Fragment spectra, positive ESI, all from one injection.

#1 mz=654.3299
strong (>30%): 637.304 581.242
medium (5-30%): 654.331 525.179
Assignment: Losses from the precursor: NH3 to 637.304. Main product ions: 637.304 C33H51O8P2+, 581.242 C29H43O8P2+, 525.179 C25H35O8P2+. Tentatively CC(C)(C)c1ccc(OP2(=O)OCC3(CO2)COP(=O)(Oc2ccc(C(C)(C)C)cc2C(C)(C)C)OC3)c(C(C)(C)C)c1 (C33H50O8P2, [M+NH4]+). Retention 2.7 min.
Structure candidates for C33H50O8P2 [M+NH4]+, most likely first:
- CC(C)(C)c1ccc(OP2(=O)OCC3(CO2)COP(=O)(Oc2ccc(C(C)(C)C)cc2C(C)(C)C)OC3)c(C(C)(C)C)c1 0.63
- something else 0.37

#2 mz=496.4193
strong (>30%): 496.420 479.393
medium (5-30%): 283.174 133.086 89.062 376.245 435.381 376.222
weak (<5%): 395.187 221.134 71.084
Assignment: Losses from the precursor: NH3 to 479.393. C26H58NO7+; most likely C26H54O7 as [M+NH4]+. No structure assigned. This scan alone may not settle the call. Retention 2.6 min.
Structure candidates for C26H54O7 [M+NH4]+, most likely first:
- 3,6,9,12,15,18-Hexaoxadotriacontan-1-ol, CCCCCCCCCCCCCCOCCOCCOCCOCCOCCOCCO 0.30
- CCCCCCCCCCCCC(C)OCCOCCOCCOCCOCCOCCO (in silico) 0.06
- something else 0.64

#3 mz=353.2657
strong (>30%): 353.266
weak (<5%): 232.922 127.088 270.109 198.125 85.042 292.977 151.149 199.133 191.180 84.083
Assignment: The ion is C19H38NaO4+. Another ion of the same compound would help confirm this. Retention 2.8 min.

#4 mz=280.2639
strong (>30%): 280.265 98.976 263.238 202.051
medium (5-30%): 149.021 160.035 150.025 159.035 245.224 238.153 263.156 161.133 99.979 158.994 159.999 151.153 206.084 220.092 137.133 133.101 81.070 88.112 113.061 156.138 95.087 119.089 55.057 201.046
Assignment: Losses from the precursor: NH3 to 263.238. Assigned ions: 263.238 C18H31O+, 137.133 C10H17+, 133.101 C10H13+, 81.070 C6H9+. Tentative composition C18H34NO+. Much of the strong signal is not assigned to this ion. Retention 2.2 min.

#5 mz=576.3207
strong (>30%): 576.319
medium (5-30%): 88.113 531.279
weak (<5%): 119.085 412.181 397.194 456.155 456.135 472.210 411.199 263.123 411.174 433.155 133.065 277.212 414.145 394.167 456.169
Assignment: Low-mass fragments fit 119.085 C9H11+, 88.113 C5H14N+. No formula scored well. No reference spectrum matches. Retention 2.2 min.

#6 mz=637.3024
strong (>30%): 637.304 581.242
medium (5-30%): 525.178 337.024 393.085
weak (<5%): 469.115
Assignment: Losses from the precursor: C4H8 to 581.242. Tentative composition C33H51O8P2+. Another ion of the same compound would help confirm this. Retention 2.7 min.

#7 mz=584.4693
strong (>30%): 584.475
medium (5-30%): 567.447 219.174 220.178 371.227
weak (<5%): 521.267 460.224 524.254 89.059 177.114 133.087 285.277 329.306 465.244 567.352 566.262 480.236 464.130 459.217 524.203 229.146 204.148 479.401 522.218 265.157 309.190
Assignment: [M+NH4]+ of C30H62O9; a weak lead is CCCCCCCCCCCCCCOCCOCCOCCOCCOCCOCCOCCOCCO or something close to it. This scan alone may not settle the call. Retention 2.5 min.
Structure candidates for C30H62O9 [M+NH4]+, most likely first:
- CCCCCCCCCCCCCCOCCOCCOCCOCCOCCOCCOCCOCCO 0.62
- something else 0.38

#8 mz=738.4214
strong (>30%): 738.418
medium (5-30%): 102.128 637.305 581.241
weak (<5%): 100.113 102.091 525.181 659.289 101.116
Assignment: Low-mass fragments fit 102.128 C6H16N+. Formula candidates: C35H64NO15+ 0.11. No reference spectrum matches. Retention 2.6 min.

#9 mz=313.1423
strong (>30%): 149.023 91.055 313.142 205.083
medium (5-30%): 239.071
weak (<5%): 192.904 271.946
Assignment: Fragments: 239.071 C15H11O3+, 149.023 C8H5O3+, 91.055 C7H7+. [M+H]+ of C19H20O4; probably Benzyl butyl phthalate, CCCCOC(=O)c1ccccc1C(=O)OCc1ccccc1 or a near isomer. Retention 2.1 min.
Structure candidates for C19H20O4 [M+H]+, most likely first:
- Benzyl butyl phthalate, CCCCOC(=O)c1ccccc1C(=O)OCc1ccccc1 0.45
- something else 0.55

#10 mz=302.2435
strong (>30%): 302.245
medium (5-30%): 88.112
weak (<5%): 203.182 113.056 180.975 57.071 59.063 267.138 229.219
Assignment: Tentative composition C18H33NNaO+. Another ion of the same compound would help confirm this. Retention 2.3 min.

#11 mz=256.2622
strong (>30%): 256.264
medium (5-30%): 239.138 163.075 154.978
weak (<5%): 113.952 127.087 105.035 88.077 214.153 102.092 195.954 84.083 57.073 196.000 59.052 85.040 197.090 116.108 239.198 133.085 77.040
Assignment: No formula scored well. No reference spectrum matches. Retention 2.5 min.

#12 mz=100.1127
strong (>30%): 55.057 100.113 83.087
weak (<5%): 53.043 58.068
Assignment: Losses from the precursor: NH3 to 83.087. The ion is C6H14N+. Retention 2.9 min.

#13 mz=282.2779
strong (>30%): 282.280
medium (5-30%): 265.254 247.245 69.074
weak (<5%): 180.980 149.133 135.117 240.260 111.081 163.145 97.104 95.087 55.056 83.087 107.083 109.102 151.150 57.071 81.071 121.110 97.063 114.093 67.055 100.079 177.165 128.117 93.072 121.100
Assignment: The ion is C18H36NO+. This scan alone may not settle the call. Retention 2.6 min.

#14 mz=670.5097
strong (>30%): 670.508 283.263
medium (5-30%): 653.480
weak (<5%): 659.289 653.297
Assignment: Fragment formulas: 653.480 C34H69O11+, 283.263 C18H35O2+. [M+NH4]+ of C34H68O11; a weak lead is CCCCCCCCCCCCCCCC(=O)OCCOCCOCCOCCOCCOCCOCCOCCOCCO or something close to it. Likely class: Fatty Acyls. Retention 2.7 min.
Structure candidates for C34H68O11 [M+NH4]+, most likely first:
- CCCCCCCCCCCCCCCC(=O)OCCOCCOCCOCCOCCOCCOCCOCCOCCO 0.67
- something else 0.33

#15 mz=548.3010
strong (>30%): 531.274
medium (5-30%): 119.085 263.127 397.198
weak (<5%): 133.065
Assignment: Losses from the precursor: NH3 to 531.274. Assigned ions: 531.274 C33H39O6+, 397.198 C24H29O5+, 263.127 C15H19O4+, 133.065 C9H9O+, 119.085 C9H11+. Tentative composition C33H42NO6+. Retention 2.2 min.

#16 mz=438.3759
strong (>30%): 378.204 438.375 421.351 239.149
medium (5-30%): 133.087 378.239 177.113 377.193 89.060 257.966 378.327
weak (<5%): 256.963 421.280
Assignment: Low-mass fragments fit 133.087 C6H13O3+, 89.060 C4H9O2+. No formula scored well. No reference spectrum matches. Retention 2.2 min.

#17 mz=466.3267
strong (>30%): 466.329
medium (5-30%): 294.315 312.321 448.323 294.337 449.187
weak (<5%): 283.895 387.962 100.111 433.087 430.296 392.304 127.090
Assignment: Tentative composition C23H49NO6P+. This scan alone may not settle the call. Retention 2.9 min.

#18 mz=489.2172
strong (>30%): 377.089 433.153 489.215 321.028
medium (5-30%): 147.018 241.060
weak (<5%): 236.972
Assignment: Losses from the precursor: C4H8 to 433.153. Tentative composition C23H39O7P2+. Another ion of the same compound would help confirm this. Retention 2.2 min.

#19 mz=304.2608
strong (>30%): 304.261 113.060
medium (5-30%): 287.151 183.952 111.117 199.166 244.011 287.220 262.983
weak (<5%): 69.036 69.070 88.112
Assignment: Tentative composition C18H35NNaO+. Another ion of the same compound would help confirm this. Retention 2.9 min.

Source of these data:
Source: Homo sapiens
Material: plasma
Study: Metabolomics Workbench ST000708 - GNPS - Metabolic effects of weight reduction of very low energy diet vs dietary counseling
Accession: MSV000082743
